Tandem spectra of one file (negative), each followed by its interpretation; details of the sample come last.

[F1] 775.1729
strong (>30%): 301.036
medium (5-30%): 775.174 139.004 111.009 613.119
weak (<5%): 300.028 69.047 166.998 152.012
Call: Best ion formula, uncertain: C35H35O20-. Collision energy 27.5.
Peaks: 775.174 = precursor | 613.119 = C29H25O15- | 301.036 = C15H9O7- | 111.009 = C5H3O3-

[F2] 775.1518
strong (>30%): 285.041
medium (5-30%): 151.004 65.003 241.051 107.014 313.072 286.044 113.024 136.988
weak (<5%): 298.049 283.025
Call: Best ion formula, uncertain: C38H31O18-. Collision energy 27.5.
Peaks: 313.072 = C17H13O6- | 285.041 = C15H9O6- | 241.051 = C14H9O4- | 113.024 = C5H5O3- | 65.003 = C4HO-

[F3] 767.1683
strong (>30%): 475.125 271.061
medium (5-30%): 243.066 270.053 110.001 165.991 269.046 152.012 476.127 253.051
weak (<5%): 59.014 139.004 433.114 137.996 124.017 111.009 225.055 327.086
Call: Best ion formula, uncertain: C33H35O21-. Collision energy 27.5.
Peaks: 475.125 = C23H23O11- | 433.114 = C21H21O10- | 271.061 = C15H11O5- | 270.053 = C15H10O5-• | 269.046 = C15H9O5- | 253.051 = C15H9O4- | 243.066 = C14H11O4- | 59.014 = C2H3O2-

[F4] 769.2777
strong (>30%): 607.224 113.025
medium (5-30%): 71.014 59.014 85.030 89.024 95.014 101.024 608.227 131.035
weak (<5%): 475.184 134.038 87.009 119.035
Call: Best ion formula, uncertain: C32H49O21-. Collision energy 27.5.
Peaks: 607.224 = C26H39O16- | 475.184 = C21H31O12- | 131.035 = C5H7O4- | 113.025 = C5H5O3- | 101.024 = C4H5O3- | 95.014 = C5H3O2- | 89.024 = C3H5O3- | 85.030 = C4H5O2- | 71.014 = C3H3O2- | 59.014 = C2H3O2-

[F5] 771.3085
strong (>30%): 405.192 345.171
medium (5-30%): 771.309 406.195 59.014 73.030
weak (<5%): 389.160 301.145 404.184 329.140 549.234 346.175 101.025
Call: Best ion formula, uncertain: C36H51O18-. Collision energy 27.5.
Peaks: 771.309 = precursor | 405.192 = C22H29O7- | 389.160 = C21H25O7- | 345.171 = C20H25O5- | 301.145 = C18H21O4- | 73.030 = C3H5O2- | 59.014 = C2H3O2-

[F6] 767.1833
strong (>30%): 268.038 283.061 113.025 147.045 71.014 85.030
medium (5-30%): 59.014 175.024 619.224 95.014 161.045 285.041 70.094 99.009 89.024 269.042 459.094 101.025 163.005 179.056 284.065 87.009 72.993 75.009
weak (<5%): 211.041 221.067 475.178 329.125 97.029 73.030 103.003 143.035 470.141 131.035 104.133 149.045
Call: Best ion formula, uncertain: C37H35O18-. Collision energy 27.5.
Peaks: 475.178 = C28H27O7- | 459.094 = C22H19O11- | 329.125 = C15H21O8- | 285.041 = C15H9O6- | 283.061 = C16H11O5- | 268.038 = C15H8O5-• | 221.067 = C8H13O7- | 211.041 = C13H7O3- | 179.056 = C6H11O6- | 161.045 = C6H9O5- | 147.045 = C9H7O2- | 113.025 = C5H5O3- | 101.025 = C4H5O3- | 99.009 = C4H3O3- | 97.029 = C5H5O2- | 95.014 = C5H3O2- | 89.024 = C3H5O3- | 87.009 = C3H3O3- | 85.030 = C4H5O2- | 75.009 = C2H3O3- | 72.993 = C2HO3- | 71.014 = C3H3O2- | 59.014 = C2H3O2-

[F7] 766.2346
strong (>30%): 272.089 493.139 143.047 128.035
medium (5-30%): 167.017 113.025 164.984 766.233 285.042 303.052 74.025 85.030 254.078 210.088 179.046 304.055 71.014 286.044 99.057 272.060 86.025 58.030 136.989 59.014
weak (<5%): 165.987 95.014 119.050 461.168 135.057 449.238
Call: By mass alone: 143.047 C5H7N2O3-, 128.035 C5H6NO3-, 113.025 C5H5O3-, 99.057 C4H7N2O-, 86.025 C3H4NO2-, 85.030 C4H5O2-, 74.025 C2H4NO2-, 71.014 C3H3O2-, 59.014 C2H3O2-, 58.030 C2H4NO-. Commonly read as 113.025 (hexuronic acid or hexose fragment), though other structures fit. Collision energy 27.5.

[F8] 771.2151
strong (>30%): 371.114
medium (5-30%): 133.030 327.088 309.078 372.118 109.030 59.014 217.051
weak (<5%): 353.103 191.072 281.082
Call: By mass alone: 109.030 C6H5O2-, 59.014 C2H3O2-. Collision energy 27.5.

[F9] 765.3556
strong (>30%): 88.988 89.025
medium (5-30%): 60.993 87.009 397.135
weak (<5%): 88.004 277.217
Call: By mass alone: 89.025 C3H5O3-, 87.009 C3H3O3-. Commonly read as 89.025 (lactate), though other structures fit. Collision energy 27.5.

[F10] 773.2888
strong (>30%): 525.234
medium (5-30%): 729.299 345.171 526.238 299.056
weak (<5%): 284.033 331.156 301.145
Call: Best ion formula, uncertain: C35H49O19-. Collision energy 27.5.
Peaks: 729.299 = C34H49O17- loss of CO2 | 525.234 = C26H37O11- | 345.171 = C20H25O5- | 299.056 = C16H11O6-

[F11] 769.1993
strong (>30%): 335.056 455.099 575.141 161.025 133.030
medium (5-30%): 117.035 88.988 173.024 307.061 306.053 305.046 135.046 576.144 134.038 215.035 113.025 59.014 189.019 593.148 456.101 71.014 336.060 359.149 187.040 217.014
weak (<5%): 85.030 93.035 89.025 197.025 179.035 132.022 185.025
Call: [M-H]- of C37H38O18; a weak lead is COc1cc(C=CC(=O)OC2C(c3c(O)c(C4OC(CO)C(O)C(O)C4O)c4oc(-c5ccc(O)cc5)cc(=O)c4c3O)OC(CO)C(O)C2O)ccc1O or something close to it. Collision energy 27.5.
Chance of each structure for C37H38O18 [M-H]-: COc1cc(C=CC(=O)OC2C(c3c(O)c(C4OC(CO)C(O)C(O)C4O)c4oc(-c5ccc(O)cc5)cc(=O)c4c3O)OC(CO)C(O)C2O)ccc1O 7% | Apigenin 6-C-(2-O-feruloyl)glucoside 8-C-glucoside, COc1cc(C=CC(=O)OC2C(c3c(O)c(C4OC(CO)C(O)C(O)C4O)c(O)c4c(=O)cc(-c5ccc(O)cc5)oc34)OC(CO)C(O)C2O)ccc1O 5% | none of these 88%
Peaks: 575.141 = C27H27O14- | 455.099 = C23H19O10- | 335.056 = C19H11O6- | 307.061 = C18H11O5- | 306.053 = C18H10O5-• | 215.035 = C12H7O4- | 187.040 = C11H7O3- | 161.025 = C9H5O3- | 135.046 = C8H7O2- | 133.030 = C8H5O2- | 117.035 = C8H5O- | 113.025 = C5H5O3- | 93.035 = C6H5O- | 89.025 = C3H5O3- | 88.988 = C2HO4- | 85.030 = C4H5O2- | 71.014 = C3H3O2- | 59.014 = C2H3O2-

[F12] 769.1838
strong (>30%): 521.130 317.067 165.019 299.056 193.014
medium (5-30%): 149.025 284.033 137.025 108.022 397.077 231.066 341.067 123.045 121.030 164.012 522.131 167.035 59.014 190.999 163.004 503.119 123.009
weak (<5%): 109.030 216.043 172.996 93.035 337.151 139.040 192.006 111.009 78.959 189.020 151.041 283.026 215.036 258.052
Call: Ion C33H37O21-, likely [M-H]- of C33H38O21; structure open. Collision energy 27.5.
Peaks: 521.130 = C24H25O13- | 503.119 = C24H23O12- | 397.077 = C17H17O11- | 341.067 = C18H13O7- | 337.151 = C14H25O9- | 317.067 = C16H13O7- | 299.056 = C16H11O6- | 284.033 = C15H8O6-• | 231.066 = C13H11O4- | 193.014 = C9H5O5- | 167.035 = C8H7O4- | 165.019 = C8H5O4- | 149.025 = C8H5O3- | 139.040 = C7H7O3- | 137.025 = C7H5O3- | 123.045 = C7H7O2- | 121.030 = C7H5O2- | 109.030 = C6H5O2- | 108.022 = C6H4O2-• | 93.035 = C6H5O- | 59.014 = C2H3O2-

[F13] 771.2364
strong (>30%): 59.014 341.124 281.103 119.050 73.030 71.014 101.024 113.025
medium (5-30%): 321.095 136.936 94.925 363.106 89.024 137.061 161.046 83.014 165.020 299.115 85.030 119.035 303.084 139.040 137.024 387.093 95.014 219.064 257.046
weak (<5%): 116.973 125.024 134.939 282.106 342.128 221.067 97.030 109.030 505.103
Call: By mass alone: 161.046 C6H9O5-, 139.040 C7H7O3-, 119.035 C4H7O4-, 113.025 C5H5O3-, 101.024 C4H5O3-, 95.014 C5H3O2-, 89.024 C3H5O3-, 85.030 C4H5O2-, 83.014 C4H3O2-, 73.030 C3H5O2-, 71.014 C3H3O2-, 59.014 C2H3O2-. Commonly read as 161.046 (hexose fragment), 113.025 (hexuronic acid or hexose fragment), 89.024 (lactate), though other structures fit. Collision energy 27.5.

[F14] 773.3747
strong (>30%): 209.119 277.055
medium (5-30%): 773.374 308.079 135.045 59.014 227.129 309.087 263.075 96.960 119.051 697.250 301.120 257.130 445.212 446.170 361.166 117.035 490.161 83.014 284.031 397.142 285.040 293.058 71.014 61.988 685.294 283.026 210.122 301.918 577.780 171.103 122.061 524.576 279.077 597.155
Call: By mass alone: 171.103 C9H15O3-, 122.061 C7H8NO-, 83.014 C4H3O2-, 71.014 C3H3O2-, 59.014 C2H3O2-. Collision energy 27.5.

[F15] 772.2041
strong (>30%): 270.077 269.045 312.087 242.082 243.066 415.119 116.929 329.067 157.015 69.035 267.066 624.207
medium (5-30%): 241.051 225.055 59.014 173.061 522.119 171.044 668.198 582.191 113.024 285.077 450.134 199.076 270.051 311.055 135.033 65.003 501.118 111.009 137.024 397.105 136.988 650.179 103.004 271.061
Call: By mass alone: 157.015 C6H5O5-, 113.024 C5H5O3-, 111.009 C5H3O3-, 103.004 C3H3O4-, 69.035 C4H5O-, 59.014 C2H3O2-. Collision energy 27.5.

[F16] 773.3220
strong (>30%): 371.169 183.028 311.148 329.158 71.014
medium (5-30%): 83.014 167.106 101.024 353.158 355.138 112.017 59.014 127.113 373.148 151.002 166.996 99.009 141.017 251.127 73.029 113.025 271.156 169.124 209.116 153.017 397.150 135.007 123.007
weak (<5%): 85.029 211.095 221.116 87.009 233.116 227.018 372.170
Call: By mass alone: 169.124 C10H17O2-, 127.113 C8H15O-, 113.025 C5H5O3-, 101.024 C4H5O3-, 99.009 C4H3O3-, 83.014 C4H3O2-, 73.029 C3H5O2-, 71.014 C3H3O2-, 59.014 C2H3O2-. Collision energy 27.5.

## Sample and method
Species named by the depositors: Scutellaria barbata
MS platform: Q Exactive
Project: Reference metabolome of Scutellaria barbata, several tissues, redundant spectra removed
